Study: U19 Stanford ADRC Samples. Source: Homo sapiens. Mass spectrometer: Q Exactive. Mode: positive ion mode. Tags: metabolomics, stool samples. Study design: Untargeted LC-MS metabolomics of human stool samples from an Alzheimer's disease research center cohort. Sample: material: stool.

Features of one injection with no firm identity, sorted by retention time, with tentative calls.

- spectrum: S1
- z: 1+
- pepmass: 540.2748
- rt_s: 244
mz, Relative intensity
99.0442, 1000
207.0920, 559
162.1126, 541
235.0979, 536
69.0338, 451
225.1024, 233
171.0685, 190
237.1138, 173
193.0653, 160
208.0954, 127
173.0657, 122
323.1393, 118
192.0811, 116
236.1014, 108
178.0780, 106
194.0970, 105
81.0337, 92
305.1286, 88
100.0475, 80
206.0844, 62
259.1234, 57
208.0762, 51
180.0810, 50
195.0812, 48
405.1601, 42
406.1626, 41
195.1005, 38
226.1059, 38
Fragments with one fitting formula: 162.1126 C7H16NO3+, 99.0442 C5H7O2+, 81.0337 C5H5O+, 69.0338 C4H5O+.

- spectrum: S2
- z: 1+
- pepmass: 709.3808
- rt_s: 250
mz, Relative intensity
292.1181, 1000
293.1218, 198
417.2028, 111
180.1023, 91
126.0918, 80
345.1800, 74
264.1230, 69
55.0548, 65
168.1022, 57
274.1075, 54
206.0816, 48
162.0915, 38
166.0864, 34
Fragments with one fitting formula: 126.0918 C7H12NO+, 55.0548 C4H7+.

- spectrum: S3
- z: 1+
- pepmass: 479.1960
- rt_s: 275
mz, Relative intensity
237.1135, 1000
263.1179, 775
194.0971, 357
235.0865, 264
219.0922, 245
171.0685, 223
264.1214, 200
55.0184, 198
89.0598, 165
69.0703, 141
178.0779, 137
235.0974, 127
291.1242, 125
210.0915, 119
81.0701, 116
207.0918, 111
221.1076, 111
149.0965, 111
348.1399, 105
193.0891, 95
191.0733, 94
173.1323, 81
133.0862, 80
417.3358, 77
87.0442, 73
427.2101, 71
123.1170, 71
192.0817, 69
Formula candidates: C22H31N4O6S+, score 0.14. Fragments with one fitting formula: 173.1323 C13H17+, 149.0965 C10H13O+, 133.0862 C6H13O3+, 123.1170 C9H15+, 89.0598 C4H9O2+, 87.0442 C4H7O2+, 81.0701 C6H9+, 69.0703 C5H9+, 55.0184 C3H3O+.

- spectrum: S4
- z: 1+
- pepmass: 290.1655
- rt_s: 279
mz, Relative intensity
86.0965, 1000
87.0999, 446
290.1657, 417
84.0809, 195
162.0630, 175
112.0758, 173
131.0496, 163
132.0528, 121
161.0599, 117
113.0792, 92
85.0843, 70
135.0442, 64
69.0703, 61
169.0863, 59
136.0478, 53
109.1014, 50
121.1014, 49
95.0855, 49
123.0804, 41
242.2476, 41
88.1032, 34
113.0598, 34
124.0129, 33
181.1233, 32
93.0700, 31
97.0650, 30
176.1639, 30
Fragments with one fitting formula: 86.0965 C5H12N+, 84.0809 C5H10N+, 69.0703 C5H9+.

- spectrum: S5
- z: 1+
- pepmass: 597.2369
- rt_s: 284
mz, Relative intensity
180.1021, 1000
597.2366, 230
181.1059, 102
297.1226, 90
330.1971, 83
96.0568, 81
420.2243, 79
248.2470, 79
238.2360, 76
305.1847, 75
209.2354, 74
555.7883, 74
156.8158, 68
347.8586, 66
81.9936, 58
Likely ortho-Hydroxyatorvastatin, CC(C)c1c(C(=O)Nc2ccccc2O)c(-c2ccccc2)c(-c2ccc(F)cc2)n1CCC(O)CC(O)CC(=O)O or a close isomer (C33H35FN2O6, [M+Na]+). Likely class: Pyrroles. A better scan would help confirm this. Confidence 0.77.
Assigned peaks: 597.2366 precursor; 180.1021 C10H14NO2+
Candidates for C33H35FN2O6 [M+Na]+, with the chance of each: ortho-Hydroxyatorvastatin, CC(C)c1c(C(=O)Nc2ccccc2O)c(-c2ccccc2)c(-c2ccc(F)cc2)n1CCC(O)CC(O)CC(=O)O, p=0.14; para-Hydroxyatorvastatin, CC(C)c1c(C(=O)Nc2ccc(O)cc2)c(-c2ccccc2)c(-c2ccc(F)cc2)n1CCC(O)CC(O)CC(=O)O, p=0.10; not listed, p=0.76

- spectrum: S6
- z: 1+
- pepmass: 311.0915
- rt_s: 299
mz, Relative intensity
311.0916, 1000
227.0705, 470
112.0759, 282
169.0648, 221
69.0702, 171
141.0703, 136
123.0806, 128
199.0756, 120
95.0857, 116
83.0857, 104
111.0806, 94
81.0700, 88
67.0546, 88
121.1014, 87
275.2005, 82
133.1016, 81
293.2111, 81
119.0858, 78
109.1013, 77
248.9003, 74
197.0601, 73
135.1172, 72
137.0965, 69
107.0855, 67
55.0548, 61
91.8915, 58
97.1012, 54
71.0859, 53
Composition C18H15O5+; not identified further.

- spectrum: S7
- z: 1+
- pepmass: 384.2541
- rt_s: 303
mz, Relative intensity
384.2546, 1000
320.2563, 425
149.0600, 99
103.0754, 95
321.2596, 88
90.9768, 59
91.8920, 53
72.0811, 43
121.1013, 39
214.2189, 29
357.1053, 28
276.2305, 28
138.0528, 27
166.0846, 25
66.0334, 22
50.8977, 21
Fragments with one fitting formula: 121.1013 C9H13+, 103.0754 C5H11O2+, 72.0811 C4H10N+, 66.0334 C4H4N+.

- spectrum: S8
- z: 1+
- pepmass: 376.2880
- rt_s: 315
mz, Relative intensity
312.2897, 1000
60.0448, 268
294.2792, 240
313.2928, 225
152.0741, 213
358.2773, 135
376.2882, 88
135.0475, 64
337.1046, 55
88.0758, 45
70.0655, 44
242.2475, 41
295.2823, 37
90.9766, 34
Ion C20H42NO3S+, likely [M+H]+ of C20H41NO3S; structure open. Confidence 0.84.
Assigned peaks: 376.2882 precursor; 358.2773 C20H40NO2S+; 312.2897 C19H38NO2+; 294.2792 C19H36NO+; 242.2475 C15H32NO+; 152.0741 C5H14NO2S+; 135.0475 C5H11O2S+; 88.0758 C4H10NO+; 70.0655 C4H8N+; 60.0448 C2H6NO+

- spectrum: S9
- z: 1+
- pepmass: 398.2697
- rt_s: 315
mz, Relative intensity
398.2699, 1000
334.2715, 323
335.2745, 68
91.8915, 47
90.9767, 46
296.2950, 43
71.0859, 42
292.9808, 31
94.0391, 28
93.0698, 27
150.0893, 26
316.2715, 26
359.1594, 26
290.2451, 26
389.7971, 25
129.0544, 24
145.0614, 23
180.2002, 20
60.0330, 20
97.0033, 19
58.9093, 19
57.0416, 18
Ion C20H41NNaO3S+, likely [M+Na]+ of C20H41NO3S; structure open. Another ion of the same compound would help confirm this. Confidence 0.80.
Assigned peaks: 398.2699 precursor; 334.2715 C19H37NNaO2+; 296.2950 C19H38NO+; 290.2451 C17H33NNaO+; 150.0893 C7H13NNaO+; 129.0544 C6H9O3+; 93.0698 C7H9+; 71.0859 C5H11+

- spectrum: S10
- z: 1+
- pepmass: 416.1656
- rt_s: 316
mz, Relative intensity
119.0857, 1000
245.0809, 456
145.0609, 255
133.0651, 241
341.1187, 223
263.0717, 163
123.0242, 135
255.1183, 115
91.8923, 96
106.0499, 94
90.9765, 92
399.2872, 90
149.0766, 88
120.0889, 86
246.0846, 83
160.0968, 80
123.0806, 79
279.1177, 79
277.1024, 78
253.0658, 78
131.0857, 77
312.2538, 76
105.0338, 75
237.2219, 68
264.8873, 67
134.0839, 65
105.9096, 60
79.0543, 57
Fragments with one fitting formula: 160.0968 C7H14NO3+, 145.0609 C5H9N2O3+, 131.0857 C10H11+, 123.0806 C8H11O+, 119.0857 C9H11+, 106.0499 C3H8NO3+, 79.0543 C6H7+.

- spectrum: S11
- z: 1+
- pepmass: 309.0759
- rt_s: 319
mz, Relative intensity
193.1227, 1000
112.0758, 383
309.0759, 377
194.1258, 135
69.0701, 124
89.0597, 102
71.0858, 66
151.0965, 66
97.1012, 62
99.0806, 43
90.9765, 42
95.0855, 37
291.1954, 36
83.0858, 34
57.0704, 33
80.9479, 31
Fragments with one fitting formula: 112.0758 C6H10NO+, 97.1012 C7H13+, 89.0597 C4H9O2+, 71.0858 C5H11+, 69.0701 C5H9+.

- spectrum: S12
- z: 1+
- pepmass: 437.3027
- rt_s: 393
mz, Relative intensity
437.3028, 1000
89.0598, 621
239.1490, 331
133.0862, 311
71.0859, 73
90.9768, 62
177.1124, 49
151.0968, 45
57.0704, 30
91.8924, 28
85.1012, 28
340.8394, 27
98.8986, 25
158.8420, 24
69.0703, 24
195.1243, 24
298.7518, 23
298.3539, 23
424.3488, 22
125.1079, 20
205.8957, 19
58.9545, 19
Best ion formula, uncertain: C27H42NaO3+. Another ion of the same compound would help confirm this. Confidence 0.80.
Assigned peaks: 437.3028 precursor; 85.1012 C6H13+; 71.0859 C5H11+; 57.0704 C4H9+

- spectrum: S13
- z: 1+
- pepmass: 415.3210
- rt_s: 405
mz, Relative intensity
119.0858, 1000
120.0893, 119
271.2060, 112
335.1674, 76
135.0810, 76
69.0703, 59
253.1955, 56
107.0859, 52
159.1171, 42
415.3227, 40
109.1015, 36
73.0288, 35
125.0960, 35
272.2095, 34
[M+H]+ of C27H42O3; best candidate, uncertain: diosgenin, CC1CCC2(OC1)OC1CC3C4CC=C5CC(O)CCC5(C)C4CCC3(C)C1C2C. Likely class: Prenol lipids. Confidence 0.59.
Assigned peaks: 415.3227 precursor; 271.2060 C19H27O+; 253.1955 C19H25+; 159.1171 C12H15+; 135.0810 C9H11O+; 119.0858 C9H11+; 107.0859 C8H11+; 69.0703 C5H9+
Candidates for C27H42O3 [M+H]+, with the chance of each: diosgenin, CC1CCC2(OC1)OC1CC3C4CC=C5CC(O)CCC5(C)C4CCC3(C)C1C2C, p=0.59; CC1CCC2(OC1)OC1CC3C4CC(O)C5CC=CCC5(C)C4CCC3(C)C1C2C, p=0.09; CC1CCC2(OC1)OC1CC3C4CC=C5CC(O)CCC5(C)C4CCC3C1(C)C2C, p=0.06; CC1CCC2(OC1)OC1C(O)C3C4CCC5CC=CCC5(C)C4CCC3(C)C1C2C, p=0.04; not listed, p=0.22

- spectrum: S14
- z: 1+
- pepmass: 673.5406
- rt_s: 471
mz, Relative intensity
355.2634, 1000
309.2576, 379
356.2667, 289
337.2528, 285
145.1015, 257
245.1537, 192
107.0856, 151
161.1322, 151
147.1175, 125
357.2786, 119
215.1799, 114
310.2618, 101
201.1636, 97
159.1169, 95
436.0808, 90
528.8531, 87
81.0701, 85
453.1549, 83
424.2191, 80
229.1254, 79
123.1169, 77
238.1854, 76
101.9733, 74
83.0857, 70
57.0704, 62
Tentatively CCCCCCCCC=CCCCCCCCC(=O)OC1CCC2(C)C(C1)CC(O)C1C2CC(O)C2(C)C(C(C)CCC(=O)O)CCC12 or a related isomer (C42H72O6, [M+H]+). Likely class: Steroids and steroid derivatives. Confidence 0.65.
Assigned peaks: 357.2786 C24H37O2+; 355.2634 C24H35O2+; 337.2528 C24H33O+; 309.2576 C23H33+; 245.1537 C16H21O2+; 215.1799 C16H23+; 201.1636 C15H21+; 161.1322 C12H17+; 159.1169 C12H15+; 147.1175 C11H15+; 145.1015 C11H13+; 123.1169 C9H15+; 107.0856 C8H11+; 83.0857 C6H11+; 81.0701 C6H9+; 57.0704 C4H9+

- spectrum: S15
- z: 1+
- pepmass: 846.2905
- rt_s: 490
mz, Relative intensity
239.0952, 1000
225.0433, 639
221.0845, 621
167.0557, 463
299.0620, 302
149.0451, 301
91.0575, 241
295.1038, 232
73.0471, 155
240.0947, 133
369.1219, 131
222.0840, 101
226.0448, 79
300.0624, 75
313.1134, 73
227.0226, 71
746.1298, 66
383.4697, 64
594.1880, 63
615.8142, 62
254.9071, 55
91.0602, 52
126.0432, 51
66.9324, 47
Likely siloxane background ion. Confidence 0.95.
